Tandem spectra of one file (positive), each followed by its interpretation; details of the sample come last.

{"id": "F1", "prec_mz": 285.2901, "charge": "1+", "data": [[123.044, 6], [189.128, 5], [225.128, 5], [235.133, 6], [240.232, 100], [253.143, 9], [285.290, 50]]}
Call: [M+H]+ of C17H36N2O; a weak lead is N-[3-(Dimethylamino)propyl]dodecanamide, CCCCCCCCCCCC(=O)NCCCN(C)C or something close to it. Retention time: 8.7 min.
Peak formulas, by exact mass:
- 285.290 = precursor
- 240.232 = C15H30NO+
Structure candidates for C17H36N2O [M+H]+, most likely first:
- N-[3-(Dimethylamino)propyl]dodecanamide, CCCCCCCCCCCC(=O)NCCCN(C)C (0.66)
- something else (0.34)

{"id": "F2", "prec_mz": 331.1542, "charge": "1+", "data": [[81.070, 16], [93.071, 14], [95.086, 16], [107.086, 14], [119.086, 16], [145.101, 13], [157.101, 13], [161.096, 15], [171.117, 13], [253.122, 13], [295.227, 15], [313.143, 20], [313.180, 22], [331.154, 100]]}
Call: Ion formula C19H23O5+; adduct and structure open. Retention time: 9.0 min.
Peak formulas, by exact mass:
- 331.154 = precursor
- 313.143 = C19H21O4+
- 253.122 = C17H17O2+
- 171.117 = C13H15+
- 161.096 = C11H13O+
- 157.101 = C12H13+
- 119.086 = C9H11+
- 107.086 = C8H11+
- 95.086 = C7H11+
- 93.071 = C7H9+
- 81.070 = C6H9+
Structure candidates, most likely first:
- CC12CCC3C(CC(=O)C45OC4C(=O)CCC35C=O)C1CCC2=O as [M+H]+ (0.06)
- CC12CCC3C(C(=O)C4OC45C(=O)CCCC35C=O)C1CCC2=O as [M+H]+ (0.04)
- Abybetaomicin H, CC1CC(C)C(=O)C2=C3OC4C(C)CC3(OC2=O)C(CCC1=O)C4O as [M+H-H2O]+ (0.03)
- something else (0.87)

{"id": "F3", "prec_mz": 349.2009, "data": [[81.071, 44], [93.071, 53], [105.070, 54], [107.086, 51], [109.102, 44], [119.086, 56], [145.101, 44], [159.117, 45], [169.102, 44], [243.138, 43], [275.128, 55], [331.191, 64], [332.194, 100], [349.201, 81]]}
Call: C20H29O5+; most likely C20H28O5 as [M+H]+. No structure assigned. Retention time: 8.9 min.
Peak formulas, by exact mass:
- 349.201 = precursor
- 331.191 = C20H27O4+
- 275.128 = C16H19O4+
- 243.138 = C16H19O2+
- 169.102 = C13H13+
- 159.117 = C12H15+
- 119.086 = C9H11+
- 109.102 = C8H13+
- 107.086 = C8H11+
- 105.070 = C8H9+
- 93.071 = C7H9+
- 81.071 = C6H9+

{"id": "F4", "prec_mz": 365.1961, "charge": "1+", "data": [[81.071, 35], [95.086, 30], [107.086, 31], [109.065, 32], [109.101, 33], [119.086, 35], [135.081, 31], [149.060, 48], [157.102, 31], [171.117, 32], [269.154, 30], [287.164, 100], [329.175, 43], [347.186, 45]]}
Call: C20H29O6+; most likely C20H28O6 as [M+H]+. No structure assigned. Retention time: 8.7 min.
Peak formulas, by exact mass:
- 347.186 = C20H27O5+
- 269.154 = C18H21O2+
- 171.117 = C13H15+
- 157.102 = C12H13+
- 149.060 = C9H9O2+
- 135.081 = C9H11O+
- 119.086 = C9H11+
- 109.101 = C8H13+
- 109.065 = C7H9O+
- 107.086 = C8H11+
- 95.086 = C7H11+
- 81.071 = C6H9+
Structure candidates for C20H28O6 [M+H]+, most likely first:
- CC(=O)OC1CCC(C)(C)C2(O)C(O)C3C(=O)C4=C(CC3CC12)OCC4 (0.09)
- COC(=O)C1(C)CCCC2(C)C1CCC1(O)OC12CCC1=CCOC1=O (0.04)
- something else (0.87)

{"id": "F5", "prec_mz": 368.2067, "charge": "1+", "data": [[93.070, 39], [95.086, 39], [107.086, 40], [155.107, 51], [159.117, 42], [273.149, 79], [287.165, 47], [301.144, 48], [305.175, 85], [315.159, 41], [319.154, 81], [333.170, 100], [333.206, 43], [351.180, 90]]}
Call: C19H30NO6+; most likely C19H26O6 as [M+NH4]+. No structure assigned. Retention time: 8.7 min.
Peak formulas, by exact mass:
- 351.180 = C19H27O6+
- 315.159 = C19H23O4+
- 305.175 = C18H25O4+
- 301.144 = C18H21O4+
- 287.165 = C18H23O3+
- 273.149 = C17H21O3+
- 159.117 = C12H15+
- 155.107 = C9H15O2+
- 107.086 = C8H11+
- 95.086 = C7H11+
- 93.070 = C7H9+

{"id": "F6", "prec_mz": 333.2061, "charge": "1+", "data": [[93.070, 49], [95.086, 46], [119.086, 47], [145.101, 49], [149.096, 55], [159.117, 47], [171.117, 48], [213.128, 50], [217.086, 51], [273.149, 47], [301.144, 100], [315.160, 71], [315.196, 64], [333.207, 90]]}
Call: Ion formula C20H29O4+; adduct and structure open. Retention time: 8.8 min.
Peak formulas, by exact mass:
- 333.207 = precursor
- 315.196 = C20H27O3+
- 273.149 = C17H21O3+
- 213.128 = C15H17O+
- 171.117 = C13H15+
- 159.117 = C12H15+
- 149.096 = C10H13O+
- 119.086 = C9H11+
- 95.086 = C7H11+
- 93.070 = C7H9+

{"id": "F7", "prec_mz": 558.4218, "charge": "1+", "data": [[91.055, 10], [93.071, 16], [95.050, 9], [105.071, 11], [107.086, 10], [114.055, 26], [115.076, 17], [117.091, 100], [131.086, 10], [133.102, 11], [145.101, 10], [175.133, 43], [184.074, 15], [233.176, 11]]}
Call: Ion formula C27H60NO10+; adduct and structure open. Likely class: Organooxygen compounds. A better scan would help confirm this. Retention time: 8.5 min.
Peak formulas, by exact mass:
- 233.176 = C12H25O4+
- 184.074 = C9H12O4+•
- 175.133 = C9H19O3+
- 131.086 = C10H11+
- 117.091 = C6H13O2+
- 115.076 = C6H11O2+
- 107.086 = C8H11+
- 105.071 = C8H9+
- 95.050 = C6H7O+
- 93.071 = C7H9+
- 91.055 = C7H7+

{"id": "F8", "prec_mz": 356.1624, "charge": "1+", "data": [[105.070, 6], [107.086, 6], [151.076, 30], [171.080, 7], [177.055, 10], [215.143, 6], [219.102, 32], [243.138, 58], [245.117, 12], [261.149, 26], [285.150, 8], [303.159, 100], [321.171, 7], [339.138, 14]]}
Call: Ion formula probably C18H27ClNO4+. Retention time: 8.8 min.
Peak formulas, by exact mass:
- 339.138 = C18H24ClO4+
- 261.149 = C16H21O3+
- 245.117 = C15H17O3+
- 243.138 = C16H19O2+
- 219.102 = C13H15O3+
- 215.143 = C15H19O+
- 177.055 = C10H9O3+
- 171.080 = C12H11O+
- 151.076 = C9H11O2+
- 107.086 = C8H11+
- 105.070 = C8H9+

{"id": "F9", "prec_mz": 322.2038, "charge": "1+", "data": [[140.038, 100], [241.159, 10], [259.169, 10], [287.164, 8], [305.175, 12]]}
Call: Tentative formulas, best first: C18H29ClN3+, score 0.10. Retention time: 9.1 min.

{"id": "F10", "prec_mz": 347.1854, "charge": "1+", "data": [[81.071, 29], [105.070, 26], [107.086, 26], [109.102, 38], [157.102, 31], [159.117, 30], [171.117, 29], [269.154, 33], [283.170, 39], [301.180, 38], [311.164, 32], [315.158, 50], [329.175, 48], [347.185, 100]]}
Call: Ion formula C20H27O5+; adduct and structure open. Retention time: 9.1 min.
Peak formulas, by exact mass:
- 347.185 = precursor
- 329.175 = C20H25O4+
- 301.180 = C19H25O3+
- 283.170 = C19H23O2+
- 269.154 = C18H21O2+
- 171.117 = C13H15+
- 159.117 = C12H15+
- 157.102 = C12H13+
- 109.102 = C8H13+
- 107.086 = C8H11+
- 105.070 = C8H9+
- 81.071 = C6H9+

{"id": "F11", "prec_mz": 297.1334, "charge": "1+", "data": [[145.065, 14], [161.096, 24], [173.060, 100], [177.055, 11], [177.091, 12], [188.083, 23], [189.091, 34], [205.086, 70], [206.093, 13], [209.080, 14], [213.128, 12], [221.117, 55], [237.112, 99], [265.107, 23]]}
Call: C15H21O6+; most likely C15H20O6 as [M+H]+. No structure assigned. Retention time: 8.7 min.
Peak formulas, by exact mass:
- 265.107 = C14H17O5+
- 221.117 = C13H17O3+
- 205.086 = C12H13O3+
- 189.091 = C12H13O2+
- 188.083 = C12H12O2+•
- 177.091 = C11H13O2+
- 177.055 = C10H9O3+
- 161.096 = C11H13O+
- 145.065 = C10H9O+

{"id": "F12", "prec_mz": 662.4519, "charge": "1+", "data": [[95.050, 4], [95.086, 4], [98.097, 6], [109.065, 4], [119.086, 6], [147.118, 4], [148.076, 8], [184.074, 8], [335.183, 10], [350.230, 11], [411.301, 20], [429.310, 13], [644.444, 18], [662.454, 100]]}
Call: Mass differences fit H2O to 644.444. Low-mass fragments fit 147.118 C11H15+, 119.086 C9H11+, 109.065 C7H9O+, 98.097 C6H12N+, 95.086 C7H11+, 95.050 C6H7O+. Retention time: 8.9 min.

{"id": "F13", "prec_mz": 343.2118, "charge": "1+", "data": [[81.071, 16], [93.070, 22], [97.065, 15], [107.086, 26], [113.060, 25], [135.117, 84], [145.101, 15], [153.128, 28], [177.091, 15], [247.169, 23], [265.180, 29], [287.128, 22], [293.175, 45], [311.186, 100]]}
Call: C18H31O6+; most likely C18H30O6 as [M+H]+. No structure assigned. Retention time: 9.1 min.
Peak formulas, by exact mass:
- 311.186 = C17H27O5+
- 293.175 = C17H25O4+
- 265.180 = C16H25O3+
- 247.169 = C16H23O2+
- 177.091 = C11H13O2+
- 153.128 = C10H17O+
- 135.117 = C10H15+
- 113.060 = C6H9O2+
- 107.086 = C8H11+
- 97.065 = C6H9O+
- 93.070 = C7H9+
- 81.071 = C6H9+

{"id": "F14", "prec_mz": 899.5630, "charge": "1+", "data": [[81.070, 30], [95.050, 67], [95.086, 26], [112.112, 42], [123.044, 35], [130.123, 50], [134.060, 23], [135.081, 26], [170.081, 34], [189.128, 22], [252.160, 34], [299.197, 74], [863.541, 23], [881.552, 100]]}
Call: Ion formula probably C50H79N2O12+. Retention time: 9.0 min.
Peak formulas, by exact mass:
- 299.197 = C15H27N2O4+
- 252.160 = C14H22NO3+
- 189.128 = C13H17O+
- 170.081 = C8H12NO3+
- 135.081 = C9H11O+
- 134.060 = C8H8NO+
- 130.123 = C7H16NO+
- 123.044 = C7H7O2+
- 112.112 = C7H14N+
- 95.086 = C7H11+
- 95.050 = C6H7O+
- 81.070 = C6H9+

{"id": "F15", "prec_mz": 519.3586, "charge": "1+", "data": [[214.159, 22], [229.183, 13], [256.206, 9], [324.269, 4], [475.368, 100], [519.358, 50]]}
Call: C33H47N2O3+; most likely C33H46N2O3 as [M+H]+. No structure assigned. Retention time: 8.7 min.
Peak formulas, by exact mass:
- 519.358 = precursor
- 475.368 = C32H47N2O+
- 256.206 = C18H26N+
- 229.183 = C16H23N+•
- 214.159 = C15H20N+

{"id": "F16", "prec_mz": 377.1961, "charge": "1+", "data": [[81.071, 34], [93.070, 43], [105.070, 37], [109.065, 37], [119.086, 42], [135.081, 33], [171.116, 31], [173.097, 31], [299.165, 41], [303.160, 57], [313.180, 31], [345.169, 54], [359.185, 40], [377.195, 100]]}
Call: C21H29O6+; most likely C21H28O6 as [M+H]+. No structure assigned. Retention time: 8.5 min.
Peak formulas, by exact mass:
- 377.195 = precursor
- 313.180 = C20H25O3+
- 303.160 = C18H23O4+
- 299.165 = C19H23O3+
- 173.097 = C12H13O+
- 135.081 = C9H11O+
- 119.086 = C9H11+
- 109.065 = C7H9O+
- 105.070 = C8H9+
- 93.070 = C7H9+
- 81.071 = C6H9+
Structure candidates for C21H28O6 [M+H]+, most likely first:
- picrasin B, COC1=C(C)C2CC(=O)OC3CC4C(C)CC(O)C(=O)C4(C)C(C1=O)C32C (0.15)
- something else (0.85)

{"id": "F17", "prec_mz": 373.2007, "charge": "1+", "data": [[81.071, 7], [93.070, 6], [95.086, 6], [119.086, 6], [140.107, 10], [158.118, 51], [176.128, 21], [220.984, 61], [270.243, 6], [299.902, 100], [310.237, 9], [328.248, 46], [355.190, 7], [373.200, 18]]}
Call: Ion formula probably C22H29O5+. Some main peaks are unassigned, so the spectrum may be mixed. Retention time: 8.9 min.

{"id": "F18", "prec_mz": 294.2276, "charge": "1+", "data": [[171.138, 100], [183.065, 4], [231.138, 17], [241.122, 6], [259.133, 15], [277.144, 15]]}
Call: Ion formula C14H32NO5+; adduct and structure open. Some main peaks are unassigned, so the spectrum may be mixed. Retention time: 9.1 min.

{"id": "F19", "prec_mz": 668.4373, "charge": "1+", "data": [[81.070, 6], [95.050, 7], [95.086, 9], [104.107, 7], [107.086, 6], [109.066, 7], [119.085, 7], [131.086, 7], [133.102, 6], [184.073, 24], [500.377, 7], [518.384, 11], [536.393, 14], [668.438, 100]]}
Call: Low-mass fragments fit 131.086 C10H11+, 107.086 C8H11+, 104.107 C5H14NO+, 95.086 C7H11+, 95.050 C6H7O+, 81.070 C6H9+. Retention time: 9.2 min.

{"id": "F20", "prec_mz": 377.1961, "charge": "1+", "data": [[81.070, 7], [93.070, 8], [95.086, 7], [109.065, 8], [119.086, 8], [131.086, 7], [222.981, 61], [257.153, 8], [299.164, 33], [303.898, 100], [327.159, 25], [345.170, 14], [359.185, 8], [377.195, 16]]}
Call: C21H29O6+; most likely C21H28O6 as [M+H]+. No structure assigned. Some main peaks are unassigned, so the spectrum may be mixed. Retention time: 8.9 min.

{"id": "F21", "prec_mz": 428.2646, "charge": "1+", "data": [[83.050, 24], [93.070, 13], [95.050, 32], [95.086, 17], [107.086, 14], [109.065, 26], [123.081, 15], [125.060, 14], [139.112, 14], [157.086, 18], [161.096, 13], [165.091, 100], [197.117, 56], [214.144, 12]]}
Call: C22H38NO7+; most likely C22H37NO7 as [M+H]+. No structure assigned. Retention time: 8.5 min.
Peak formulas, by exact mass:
- 214.144 = C11H20NO3+
- 197.117 = C11H17O3+
- 165.091 = C10H13O2+
- 161.096 = C11H13O+
- 157.086 = C8H13O3+
- 139.112 = C9H15O+
- 125.060 = C7H9O2+
- 123.081 = C8H11O+
- 109.065 = C7H9O+
- 107.086 = C8H11+
- 95.086 = C7H11+
- 95.050 = C6H7O+
- 93.070 = C7H9+
- 83.050 = C5H7O+

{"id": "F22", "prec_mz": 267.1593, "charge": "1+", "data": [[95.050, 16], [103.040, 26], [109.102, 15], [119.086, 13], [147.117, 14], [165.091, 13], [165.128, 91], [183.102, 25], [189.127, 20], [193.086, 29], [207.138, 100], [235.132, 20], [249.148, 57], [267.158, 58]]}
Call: Mass differences fit H2O to 249.148, C2H4O2 to 207.138. Low-mass fragments fit 165.128 C11H17O+, 119.086 C9H11+, 109.102 C8H13+, 103.040 C4H7O3+, 95.050 C6H7O+. Retention time: 8.5 min.

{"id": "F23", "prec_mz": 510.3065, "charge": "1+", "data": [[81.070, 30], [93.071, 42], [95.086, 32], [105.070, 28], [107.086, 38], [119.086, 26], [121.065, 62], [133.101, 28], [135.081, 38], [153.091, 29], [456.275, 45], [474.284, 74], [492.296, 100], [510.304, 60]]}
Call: Low-mass fragments fit 135.081 C9H11O+, 121.065 C8H9O+, 119.086 C9H11+, 107.086 C8H11+, 105.070 C8H9+, 95.086 C7H11+, 93.071 C7H9+, 81.070 C6H9+. Retention time: 8.7 min.

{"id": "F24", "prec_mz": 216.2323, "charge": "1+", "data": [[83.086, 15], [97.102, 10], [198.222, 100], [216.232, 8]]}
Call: A weak lead: SPB 13:0;O, C13H29NO, [M+H]+. Retention time: 8.5 min.
Peak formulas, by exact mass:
- 216.232 = precursor
- 198.222 = C13H28N+
- 97.102 = C7H13+
- 83.086 = C6H11+

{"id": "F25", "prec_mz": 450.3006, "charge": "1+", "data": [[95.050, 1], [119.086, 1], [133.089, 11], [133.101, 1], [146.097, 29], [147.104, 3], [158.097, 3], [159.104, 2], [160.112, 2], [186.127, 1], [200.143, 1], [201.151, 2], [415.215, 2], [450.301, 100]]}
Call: Ion formula probably C29H40NO3+. Retention time: 8.6 min.
Peak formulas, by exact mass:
- 450.301 = precursor
- 160.112 = C11H14N+
- 158.097 = C11H12N+
- 147.104 = C10H13N+•
- 146.097 = C10H12N+
- 119.086 = C9H11+
- 95.050 = C6H7O+
Structure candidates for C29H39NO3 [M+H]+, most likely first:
- Onapristone, CN(C)c1ccc(C2CC3(C)C(CCC3(O)CCCO)C3CCC4=CC(=O)CCC4=C23)cc1 (0.13)
- something else (0.87)

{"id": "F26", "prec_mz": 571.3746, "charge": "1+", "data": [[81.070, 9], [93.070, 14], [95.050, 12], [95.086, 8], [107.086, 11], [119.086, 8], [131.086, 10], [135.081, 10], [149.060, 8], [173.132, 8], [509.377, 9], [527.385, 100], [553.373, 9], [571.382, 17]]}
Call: Tentative formulas, best first: C33H51N2O6+, score 0.67. Assuming C33H51N2O6+: main product ions: 527.385 C32H51N2O4+, 509.377 C32H49N2O3+, 173.132 C13H17+, 149.060 C9H9O2+, 135.081 C9H11O+, 131.086 C10H11+, 119.086 C9H11+, 107.086 C8H11+, 95.086 C7H11+, 95.050 C6H7O+, 93.070 C7H9+, 81.070 C6H9+. Retention time: 8.8 min.

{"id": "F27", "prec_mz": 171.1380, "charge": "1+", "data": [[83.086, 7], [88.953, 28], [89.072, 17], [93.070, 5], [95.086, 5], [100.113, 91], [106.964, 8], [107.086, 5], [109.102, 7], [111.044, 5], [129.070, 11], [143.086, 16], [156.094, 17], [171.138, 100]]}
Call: C10H19O2+; most likely C10H18O2 as [M+H]+. No structure assigned. Retention time: 9.0 min.

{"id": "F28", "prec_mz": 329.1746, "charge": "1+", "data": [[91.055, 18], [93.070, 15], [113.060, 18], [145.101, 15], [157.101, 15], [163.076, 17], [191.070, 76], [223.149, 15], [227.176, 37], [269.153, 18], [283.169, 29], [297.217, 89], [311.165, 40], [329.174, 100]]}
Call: Ion formula C20H25O4+; adduct and structure open. Retention time: 9.1 min.
Peak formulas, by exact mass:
- 329.174 = precursor
- 311.165 = C20H23O3+
- 223.149 = C17H19+
- 191.070 = C11H11O3+
- 163.076 = C10H11O2+
- 157.101 = C12H13+
- 113.060 = C6H9O2+
- 93.070 = C7H9+
- 91.055 = C7H7+

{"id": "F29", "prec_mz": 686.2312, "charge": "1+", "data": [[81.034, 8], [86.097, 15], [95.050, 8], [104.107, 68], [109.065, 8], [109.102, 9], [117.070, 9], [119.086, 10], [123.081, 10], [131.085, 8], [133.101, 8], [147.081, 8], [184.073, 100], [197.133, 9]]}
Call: Low-mass fragments fit 123.081 C8H11O+, 119.086 C9H11+, 117.070 C9H9+, 109.102 C8H13+, 109.065 C7H9O+, 104.107 C5H14NO+, 95.050 C6H7O+, 86.097 C5H12N+. Retention time: 9.2 min.

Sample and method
Source given for the study: environmental samples
Instrument: Q Exactive
Preparation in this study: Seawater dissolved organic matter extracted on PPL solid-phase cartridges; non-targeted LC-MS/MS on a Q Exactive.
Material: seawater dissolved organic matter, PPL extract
Extract: PPL solid-phase extraction
Setting: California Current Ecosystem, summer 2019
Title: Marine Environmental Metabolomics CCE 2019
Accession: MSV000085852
